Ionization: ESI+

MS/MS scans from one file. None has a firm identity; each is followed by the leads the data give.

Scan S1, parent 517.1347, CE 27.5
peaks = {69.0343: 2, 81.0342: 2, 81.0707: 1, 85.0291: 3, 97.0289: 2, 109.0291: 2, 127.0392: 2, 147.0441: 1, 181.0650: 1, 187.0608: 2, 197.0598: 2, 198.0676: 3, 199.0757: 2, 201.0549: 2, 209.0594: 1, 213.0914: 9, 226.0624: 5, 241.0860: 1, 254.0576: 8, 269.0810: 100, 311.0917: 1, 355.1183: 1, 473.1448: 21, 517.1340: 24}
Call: Likely 6'-Malonyl Ononin, COc1ccc(-c2coc3cc(OC4OC(COC(=O)CC(=O)O)C(O)C(O)C4O)ccc3c2=O)cc1 or a close isomer (C25H24O12, [M+H]+). Likely class: Isoflavonoids.
Possible structures for C25H24O12 [M+H]+ (probability): 6'-Malonyl Ononin, COc1ccc(-c2coc3cc(OC4OC(COC(=O)CC(=O)O)C(O)C(O)C4O)ccc3c2=O)cc1: 0.77 | COc1ccc(-c2coc3cc(OC4OC(CO)C(O)C(O)C4OC(=O)CC(=O)O)ccc3c2=O)cc1: 0.08 | other: 0.15
Peaks: 213.0914 = C14H13O2+ | 269.0810 = C16H13O4+ | 473.1448 = C24H25O10+ (CO2 lost) | 517.1340 = C25H25O12+ precursor

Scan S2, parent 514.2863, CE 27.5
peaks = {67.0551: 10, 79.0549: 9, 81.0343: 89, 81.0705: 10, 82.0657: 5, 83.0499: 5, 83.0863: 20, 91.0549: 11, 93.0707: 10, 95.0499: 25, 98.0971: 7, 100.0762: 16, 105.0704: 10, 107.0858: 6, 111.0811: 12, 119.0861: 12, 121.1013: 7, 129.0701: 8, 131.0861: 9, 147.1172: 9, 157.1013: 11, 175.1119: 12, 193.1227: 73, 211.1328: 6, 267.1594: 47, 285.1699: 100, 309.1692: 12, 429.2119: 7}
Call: Likely formula C22H40O12 ([M+NH4]+, ion C22H44NO12+).
Peaks: 67.0551 = C5H7+ | 79.0549 = C6H7+ | 81.0343 = C5H5O+ | 81.0705 = C6H9+ | 83.0499 = C5H7O+ | 83.0863 = C6H11+ | 91.0549 = C7H7+ | 93.0707 = C7H9+ | 95.0499 = C6H7O+ | 105.0704 = C8H9+ | 107.0858 = C8H11+ | 111.0811 = C7H11O+ | 119.0861 = C9H11+ | 121.1013 = C9H13+ | 129.0701 = C10H9+ | 131.0861 = C10H11+ | 147.1172 = C11H15+ | 157.1013 = C12H13+ | 175.1119 = C12H15O+ | 193.1227 = C12H17O2+ | 211.1328 = C12H19O3+ | 267.1594 = C15H23O4+ | 429.2119 = C21H33O9+ (CH11NO3 lost)

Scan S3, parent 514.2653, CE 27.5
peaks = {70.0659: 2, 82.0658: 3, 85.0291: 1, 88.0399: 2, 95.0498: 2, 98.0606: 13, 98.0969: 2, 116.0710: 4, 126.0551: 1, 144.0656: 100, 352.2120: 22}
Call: Likely formula C25H39NO10 ([M+H]+, ion C25H40NO10+).
Peaks: 98.0606 = C5H8NO+ | 144.0656 = C6H10NO3+ | 352.2120 = C19H30NO5+

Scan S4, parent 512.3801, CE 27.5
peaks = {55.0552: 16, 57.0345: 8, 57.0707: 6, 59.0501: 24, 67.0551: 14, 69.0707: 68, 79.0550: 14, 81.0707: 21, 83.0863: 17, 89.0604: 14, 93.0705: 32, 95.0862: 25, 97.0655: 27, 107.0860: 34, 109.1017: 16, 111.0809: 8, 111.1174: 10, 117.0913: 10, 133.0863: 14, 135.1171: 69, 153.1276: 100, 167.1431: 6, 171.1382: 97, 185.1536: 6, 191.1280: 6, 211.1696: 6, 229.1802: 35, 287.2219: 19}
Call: Formula candidates: C25H54NO9+ (77% of fragment height). If right, neutral C25H50O9, [M+NH4]+. If C25H54NO9+: fragments: 229.1802 C13H25O3+, 211.1696 C13H23O2+, 191.1280 C9H19O4+, 185.1536 C11H21O2+, 171.1382 C10H19O2+, 167.1431 C11H19O+, 153.1276 C10H17O+, 135.1171 C10H15+, 133.0863 C6H13O3+, 117.0913 C6H13O2+, 111.1174 C8H15+, 111.0809 C7H11O+, 109.1017 C8H13+, 107.0860 C8H11+, 97.0655 C6H9O+, 95.0862 C7H11+, 93.0705 C7H9+, 89.0604 C4H9O2+, 83.0863 C6H11+, 81.0707 C6H9+, 79.0550 C6H7+, 69.0707 C5H9+, 67.0551 C5H7+, 59.0501 C3H7O+, 57.0707 C4H9+, 57.0345 C3H5O+, 55.0552 C4H7+. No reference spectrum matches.

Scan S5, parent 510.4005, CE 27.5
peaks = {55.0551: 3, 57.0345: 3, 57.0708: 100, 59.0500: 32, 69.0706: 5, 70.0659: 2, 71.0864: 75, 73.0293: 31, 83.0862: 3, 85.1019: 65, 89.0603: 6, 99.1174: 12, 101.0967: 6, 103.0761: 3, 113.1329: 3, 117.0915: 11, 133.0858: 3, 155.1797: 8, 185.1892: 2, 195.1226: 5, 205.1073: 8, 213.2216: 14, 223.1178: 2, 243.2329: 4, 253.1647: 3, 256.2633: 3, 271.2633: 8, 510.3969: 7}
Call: Likely formula C26H52O8 ([M+NH4]+, ion C26H56NO8+).
Peaks: 57.0708 = C4H9+ | 59.0500 = C3H7O+ | 69.0706 = C5H9+ | 71.0864 = C5H11+ | 73.0293 = C3H5O2+ | 85.1019 = C6H13+ | 89.0603 = C4H9O2+ | 99.1174 = C7H15+ | 101.0967 = C6H13O+ | 117.0915 = C6H13O2+ | 155.1797 = C11H23+ | 195.1226 = C8H19O5+ | 205.1073 = C9H17O5+ | 213.2216 = C14H29O+ | 243.2329 = C15H31O2+ | 271.2633 = C17H35O2+ | 510.3969 = C26H56NO8+ precursor

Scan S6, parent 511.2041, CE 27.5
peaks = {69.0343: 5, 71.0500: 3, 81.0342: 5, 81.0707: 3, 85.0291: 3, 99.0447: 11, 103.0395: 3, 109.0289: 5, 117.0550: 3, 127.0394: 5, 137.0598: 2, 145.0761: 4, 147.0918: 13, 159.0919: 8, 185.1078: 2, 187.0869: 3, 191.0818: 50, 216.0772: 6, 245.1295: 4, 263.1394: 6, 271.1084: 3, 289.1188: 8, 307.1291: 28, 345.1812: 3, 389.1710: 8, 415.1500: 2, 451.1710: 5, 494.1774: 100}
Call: Losses from the precursor: NH3 to 494.1774. Formula candidates: C22H31N4O10+ (96% of fragment height). If C22H31N4O10+: fragment formulas: 494.1774 C22H28N3O10+, 451.1710 C21H27N2O9+, 389.1710 C20H25N2O6+, 307.1291 C15H19N2O5+, 289.1188 C15H17N2O4+, 263.1394 C14H19N2O3+, 245.1295 C14H17N2O2+, 216.0772 C11H10N3O2+, 191.0818 C10H11N2O2+, 159.0919 C10H11N2+, 147.0918 C9H11N2+, 127.0394 C6H7O3+, 109.0289 C6H5O2+, 99.0447 C5H7O2+, 81.0342 C5H5O+, 69.0343 C4H5O+. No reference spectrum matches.

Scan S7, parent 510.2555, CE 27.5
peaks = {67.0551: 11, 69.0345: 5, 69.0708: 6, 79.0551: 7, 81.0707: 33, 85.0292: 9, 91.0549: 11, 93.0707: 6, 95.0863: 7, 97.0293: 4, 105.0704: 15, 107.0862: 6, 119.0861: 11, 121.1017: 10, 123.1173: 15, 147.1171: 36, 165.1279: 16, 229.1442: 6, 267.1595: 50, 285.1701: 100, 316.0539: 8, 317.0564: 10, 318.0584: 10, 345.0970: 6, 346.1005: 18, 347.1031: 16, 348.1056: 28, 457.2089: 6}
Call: Fragments with one fitting formula: 165.1279 C11H17O+, 147.1171 C11H15+, 123.1173 C9H15+, 121.1017 C9H13+, 119.0861 C9H11+, 107.0862 C8H11+, 105.0704 C8H9+, 95.0863 C7H11+, 93.0707 C7H9+, 91.0549 C7H7+, 85.0292 C4H5O2+. No confident formula. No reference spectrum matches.

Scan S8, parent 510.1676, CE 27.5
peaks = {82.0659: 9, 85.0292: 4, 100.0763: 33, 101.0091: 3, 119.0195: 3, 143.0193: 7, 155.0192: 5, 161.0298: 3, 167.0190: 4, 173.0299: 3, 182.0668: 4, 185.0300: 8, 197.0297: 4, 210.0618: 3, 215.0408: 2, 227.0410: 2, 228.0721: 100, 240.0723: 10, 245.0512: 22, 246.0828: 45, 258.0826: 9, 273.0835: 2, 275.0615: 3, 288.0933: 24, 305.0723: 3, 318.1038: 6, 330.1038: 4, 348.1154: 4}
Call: Fragments with one fitting formula: 100.0763 C5H10NO+, 82.0659 C5H8N+. No confident formula. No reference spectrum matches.

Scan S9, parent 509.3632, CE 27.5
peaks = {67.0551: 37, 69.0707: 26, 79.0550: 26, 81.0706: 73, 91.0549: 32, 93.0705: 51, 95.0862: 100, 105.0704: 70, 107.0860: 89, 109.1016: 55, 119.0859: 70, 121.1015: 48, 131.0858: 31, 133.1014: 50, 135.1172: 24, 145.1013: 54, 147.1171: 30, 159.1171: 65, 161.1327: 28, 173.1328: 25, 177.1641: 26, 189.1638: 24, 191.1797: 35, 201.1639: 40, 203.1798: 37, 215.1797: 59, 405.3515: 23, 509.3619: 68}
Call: Formula candidates: C33H49O4+ (96% of fragment height). If C33H49O4+: fragments: 405.3515 C30H45+, 215.1797 C16H23+, 203.1798 C15H23+, 201.1639 C15H21+, 191.1797 C14H23+, 189.1638 C14H21+, 177.1641 C13H21+, 173.1328 C13H17+, 161.1327 C12H17+, 159.1171 C12H15+, 147.1171 C11H15+, 145.1013 C11H13+, 135.1172 C10H15+, 133.1014 C10H13+, 131.0858 C10H11+, 121.1015 C9H13+, 119.0859 C9H11+, 109.1016 C8H13+, 107.0860 C8H11+, 105.0704 C8H9+, 95.0862 C7H11+, 93.0705 C7H9+, 91.0549 C7H7+, 81.0706 C6H9+, 79.0550 C6H7+, 69.0707 C5H9+, 67.0551 C5H7+. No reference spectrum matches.

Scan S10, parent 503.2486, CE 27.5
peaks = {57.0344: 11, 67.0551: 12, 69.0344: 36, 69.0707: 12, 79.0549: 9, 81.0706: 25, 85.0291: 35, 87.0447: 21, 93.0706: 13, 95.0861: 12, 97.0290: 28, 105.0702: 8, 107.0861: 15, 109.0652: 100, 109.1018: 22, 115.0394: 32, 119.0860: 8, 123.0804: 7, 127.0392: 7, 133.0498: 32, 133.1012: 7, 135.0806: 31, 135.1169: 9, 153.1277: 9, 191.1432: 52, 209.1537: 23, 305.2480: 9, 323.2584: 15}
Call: Likely formula C24H38O11 ([M+H]+, ion C24H39O11+).
Peaks: 57.0344 = C3H5O+ | 67.0551 = C5H7+ | 69.0344 = C4H5O+ | 69.0707 = C5H9+ | 79.0549 = C6H7+ | 81.0706 = C6H9+ | 85.0291 = C4H5O2+ | 87.0447 = C4H7O2+ | 93.0706 = C7H9+ | 95.0861 = C7H11+ | 97.0290 = C5H5O2+ | 105.0702 = C8H9+ | 107.0861 = C8H11+ | 109.0652 = C7H9O+ | 109.1018 = C8H13+ | 115.0394 = C5H7O3+ | 119.0860 = C9H11+ | 123.0804 = C8H11O+ | 127.0392 = C6H7O3+ | 133.0498 = C5H9O4+ | 133.1012 = C10H13+ | 135.0806 = C9H11O+ | 135.1169 = C10H15+ | 153.1277 = C10H17O+ | 191.1432 = C13H19O+ | 209.1537 = C13H21O2+ | 305.2480 = C20H33O2+ | 323.2584 = C20H35O3+

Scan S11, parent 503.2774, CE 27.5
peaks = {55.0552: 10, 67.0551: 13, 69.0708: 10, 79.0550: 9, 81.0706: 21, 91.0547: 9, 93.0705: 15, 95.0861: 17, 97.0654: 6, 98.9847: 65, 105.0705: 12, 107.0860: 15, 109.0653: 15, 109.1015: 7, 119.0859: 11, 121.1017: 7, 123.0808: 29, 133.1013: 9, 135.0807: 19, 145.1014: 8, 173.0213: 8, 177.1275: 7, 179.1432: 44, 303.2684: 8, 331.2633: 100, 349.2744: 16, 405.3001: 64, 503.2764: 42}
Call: Tentative composition C25H44O8P+.
Peaks: 55.0552 = C4H7+ | 67.0551 = C5H7+ | 69.0708 = C5H9+ | 79.0550 = C6H7+ | 81.0706 = C6H9+ | 91.0547 = C7H7+ | 93.0705 = C7H9+ | 95.0861 = C7H11+ | 97.0654 = C6H9O+ | 98.9847 = H4O4P+ | 105.0705 = C8H9+ | 107.0860 = C8H11+ | 109.0653 = C7H9O+ | 109.1015 = C8H13+ | 119.0859 = C9H11+ | 121.1017 = C9H13+ | 123.0808 = C8H11O+ | 133.1013 = C10H13+ | 135.0807 = C9H11O+ | 145.1014 = C11H13+ | 173.0213 = C3H10O6P+ | 177.1275 = C12H17O+ | 179.1432 = C12H19O+ | 303.2684 = C21H35O+ | 331.2633 = C22H35O2+ | 349.2744 = C22H37O3+ | 405.3001 = C25H41O4+ (H3PO4 lost) | 503.2764 = C25H44O8P+ precursor

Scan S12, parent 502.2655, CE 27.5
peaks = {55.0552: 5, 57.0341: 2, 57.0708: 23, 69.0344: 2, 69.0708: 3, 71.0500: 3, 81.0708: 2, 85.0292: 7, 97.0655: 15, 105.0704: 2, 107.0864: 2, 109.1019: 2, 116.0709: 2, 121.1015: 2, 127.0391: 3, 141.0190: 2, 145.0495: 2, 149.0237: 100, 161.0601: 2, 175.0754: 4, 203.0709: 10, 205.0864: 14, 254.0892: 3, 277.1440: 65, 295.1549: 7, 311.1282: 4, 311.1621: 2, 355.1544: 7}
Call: Tentative composition C24H40NO10+.
Peaks: 55.0552 = C4H7+ | 57.0708 = C4H9+ | 85.0292 = C4H5O2+ | 97.0655 = C6H9O+ | 149.0237 = C8H5O3+ | 175.0754 = C11H11O2+ | 203.0709 = C12H11O3+ | 205.0864 = C12H13O3+ | 277.1440 = C16H21O4+ | 295.1549 = C16H23O5+ | 355.1544 = C21H23O5+

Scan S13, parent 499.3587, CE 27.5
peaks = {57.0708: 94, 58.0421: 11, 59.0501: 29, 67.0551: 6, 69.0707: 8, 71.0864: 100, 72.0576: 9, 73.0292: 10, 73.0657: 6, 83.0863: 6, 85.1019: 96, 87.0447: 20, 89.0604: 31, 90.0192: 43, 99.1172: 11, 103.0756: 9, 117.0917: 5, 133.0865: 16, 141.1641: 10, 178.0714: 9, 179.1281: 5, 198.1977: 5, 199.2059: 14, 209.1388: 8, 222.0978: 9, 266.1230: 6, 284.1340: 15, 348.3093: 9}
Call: Fragments with one fitting formula: 141.1641 C10H21+, 133.0865 C6H13O3+, 117.0917 C6H13O2+, 103.0756 C5H11O2+, 99.1172 C7H15+, 89.0604 C4H9O2+, 87.0447 C4H7O2+, 85.1019 C6H13+, 83.0863 C6H11+. Often a marker: 133.0865 (polyethylene glycol unit), 89.0604 (polyethylene glycol unit); isomers are possible. No confident formula. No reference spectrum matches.

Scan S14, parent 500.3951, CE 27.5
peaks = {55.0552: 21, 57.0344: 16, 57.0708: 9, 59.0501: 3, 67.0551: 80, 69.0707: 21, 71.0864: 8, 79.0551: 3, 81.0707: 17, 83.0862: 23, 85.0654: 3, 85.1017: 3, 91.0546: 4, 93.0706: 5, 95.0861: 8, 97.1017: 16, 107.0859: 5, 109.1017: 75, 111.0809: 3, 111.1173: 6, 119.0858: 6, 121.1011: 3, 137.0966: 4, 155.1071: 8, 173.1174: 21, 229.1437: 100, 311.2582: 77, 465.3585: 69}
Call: Likely formula C28H50O6 ([M+NH4]+, ion C28H54NO6+).
Peaks: 55.0552 = C4H7+ | 57.0344 = C3H5O+ | 57.0708 = C4H9+ | 67.0551 = C5H7+ | 69.0707 = C5H9+ | 71.0864 = C5H11+ | 81.0707 = C6H9+ | 83.0862 = C6H11+ | 93.0706 = C7H9+ | 95.0861 = C7H11+ | 97.1017 = C7H13+ | 107.0859 = C8H11+ | 109.1017 = C8H13+ | 111.1173 = C8H15+ | 119.0858 = C9H11+ | 137.0966 = C9H13O+ | 155.1071 = C9H15O2+ | 173.1174 = C9H17O3+ | 229.1437 = C12H21O4+ | 311.2582 = C19H35O3+ | 465.3585 = C28H49O5+ (H2O + NH3 lost)

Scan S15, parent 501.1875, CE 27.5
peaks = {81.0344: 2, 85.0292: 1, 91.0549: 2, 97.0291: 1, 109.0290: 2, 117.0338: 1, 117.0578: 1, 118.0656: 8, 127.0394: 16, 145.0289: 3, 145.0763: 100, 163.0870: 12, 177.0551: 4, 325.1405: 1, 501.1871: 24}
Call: Formula candidates: C25H29N2O9+ (93% of fragment height). If C25H29N2O9+: main product ions: 163.0870 C9H11N2O+, 145.0763 C9H9N2+, 127.0394 C6H7O3+, 118.0656 C8H8N+. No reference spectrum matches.

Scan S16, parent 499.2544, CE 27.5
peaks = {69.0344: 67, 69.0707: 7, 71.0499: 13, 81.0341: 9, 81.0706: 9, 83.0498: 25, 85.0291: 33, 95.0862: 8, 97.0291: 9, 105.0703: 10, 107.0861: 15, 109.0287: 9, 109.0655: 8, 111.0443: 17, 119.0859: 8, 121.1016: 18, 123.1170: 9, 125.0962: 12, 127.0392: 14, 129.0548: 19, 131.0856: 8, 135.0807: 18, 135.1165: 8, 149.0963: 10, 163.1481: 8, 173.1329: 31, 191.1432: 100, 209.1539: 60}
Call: Likely formula C25H38O10 ([M+H]+, ion C25H39O10+).
Peaks: 69.0344 = C4H5O+ | 69.0707 = C5H9+ | 71.0499 = C4H7O+ | 81.0341 = C5H5O+ | 81.0706 = C6H9+ | 83.0498 = C5H7O+ | 85.0291 = C4H5O2+ | 95.0862 = C7H11+ | 97.0291 = C5H5O2+ | 105.0703 = C8H9+ | 107.0861 = C8H11+ | 109.0287 = C6H5O2+ | 109.0655 = C7H9O+ | 111.0443 = C6H7O2+ | 119.0859 = C9H11+ | 121.1016 = C9H13+ | 123.1170 = C9H15+ | 125.0962 = C8H13O+ | 127.0392 = C6H7O3+ | 129.0548 = C6H9O3+ | 131.0856 = C10H11+ | 135.0807 = C9H11O+ | 135.1165 = C10H15+ | 149.0963 = C10H13O+ | 163.1481 = C12H19+ | 173.1329 = C13H17+ | 191.1432 = C13H19O+ | 209.1539 = C13H21O2+

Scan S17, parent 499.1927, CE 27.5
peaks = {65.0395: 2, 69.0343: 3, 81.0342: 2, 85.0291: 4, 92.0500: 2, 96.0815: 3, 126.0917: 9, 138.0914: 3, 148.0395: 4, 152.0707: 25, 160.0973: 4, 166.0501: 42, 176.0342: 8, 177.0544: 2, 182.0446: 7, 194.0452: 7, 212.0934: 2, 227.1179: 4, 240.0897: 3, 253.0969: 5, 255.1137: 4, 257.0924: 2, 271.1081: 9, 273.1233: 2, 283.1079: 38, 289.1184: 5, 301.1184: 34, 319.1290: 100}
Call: Likely formula C22H30N2O11 ([M+H]+, ion C22H31N2O11+).
Peaks: 126.0917 = C7H12NO+ | 148.0395 = C8H6NO2+ | 152.0707 = C8H10NO2+ | 166.0501 = C8H8NO3+ | 176.0342 = C9H6NO3+ | 182.0446 = C8H8NO4+ | 194.0452 = C9H8NO4+ | 227.1179 = C14H15N2O+ | 253.0969 = C15H13N2O2+ | 255.1137 = C15H15N2O2+ | 271.1081 = C15H15N2O3+ | 289.1184 = C15H17N2O4+ | 301.1184 = C16H17N2O4+ | 319.1290 = C16H19N2O5+

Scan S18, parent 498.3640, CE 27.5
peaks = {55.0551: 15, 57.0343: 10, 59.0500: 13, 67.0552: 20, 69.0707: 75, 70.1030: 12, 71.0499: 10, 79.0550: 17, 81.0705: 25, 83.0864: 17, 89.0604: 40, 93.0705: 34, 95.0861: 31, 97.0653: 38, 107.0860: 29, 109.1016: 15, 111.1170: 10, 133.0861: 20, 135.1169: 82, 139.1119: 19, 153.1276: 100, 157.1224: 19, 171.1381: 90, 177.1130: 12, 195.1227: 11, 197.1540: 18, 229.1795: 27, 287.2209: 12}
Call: Tentative composition C24H52NO9+. This spectrum alone may not be enough to confirm it.
Peaks: 55.0551 = C4H7+ | 57.0343 = C3H5O+ | 59.0500 = C3H7O+ | 67.0552 = C5H7+ | 69.0707 = C5H9+ | 71.0499 = C4H7O+ | 79.0550 = C6H7+ | 81.0705 = C6H9+ | 83.0864 = C6H11+ | 89.0604 = C4H9O2+ | 93.0705 = C7H9+ | 95.0861 = C7H11+ | 97.0653 = C6H9O+ | 107.0860 = C8H11+ | 109.1016 = C8H13+ | 111.1170 = C8H15+ | 133.0861 = C6H13O3+ | 135.1169 = C10H15+ | 139.1119 = C9H15O+ | 153.1276 = C10H17O+ | 157.1224 = C9H17O2+ | 171.1381 = C10H19O2+ | 177.1130 = C8H17O4+ | 195.1227 = C8H19O5+ | 197.1540 = C12H21O2+ | 229.1795 = C13H25O3+

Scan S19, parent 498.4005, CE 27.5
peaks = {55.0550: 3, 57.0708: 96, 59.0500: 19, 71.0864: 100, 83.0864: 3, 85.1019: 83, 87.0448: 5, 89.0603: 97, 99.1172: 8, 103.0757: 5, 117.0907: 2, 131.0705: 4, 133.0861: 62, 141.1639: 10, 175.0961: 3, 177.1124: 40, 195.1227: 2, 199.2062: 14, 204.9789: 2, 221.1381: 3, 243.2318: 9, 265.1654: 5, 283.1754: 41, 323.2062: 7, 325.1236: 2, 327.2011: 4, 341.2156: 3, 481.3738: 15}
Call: [M+NH4]+ of C25H52O8; a weak lead is CCCCCCCCCCCOCCOCCOCCOCCOCCOCCOCCO or something close to it. Likely class: Organooxygen compounds.
Possible structures for C25H52O8 [M+NH4]+ (probability): CCCCCCCCCCOCC(C)OCCOCCOCCOCCOCCOCCO: 0.30 | CCCCCCCCCCCOCCOCCOCCOCCOCCOCCOCCO: 0.12 | other: 0.58
Peaks: 57.0708 = C4H9+ | 59.0500 = C3H7O+ | 71.0864 = C5H11+ | 85.1019 = C6H13+ | 87.0448 = C4H7O2+ | 89.0603 = C4H9O2+ | 99.1172 = C7H15+ | 103.0757 = C5H11O2+ | 133.0861 = C6H13O3+ | 141.1639 = C10H21+ | 177.1124 = C8H17O4+ | 199.2062 = C13H27O+ | 243.2318 = C15H31O2+ | 265.1654 = C12H25O6+ | 283.1754 = C12H27O7+ | 481.3738 = C25H53O8+ (NH3 lost)
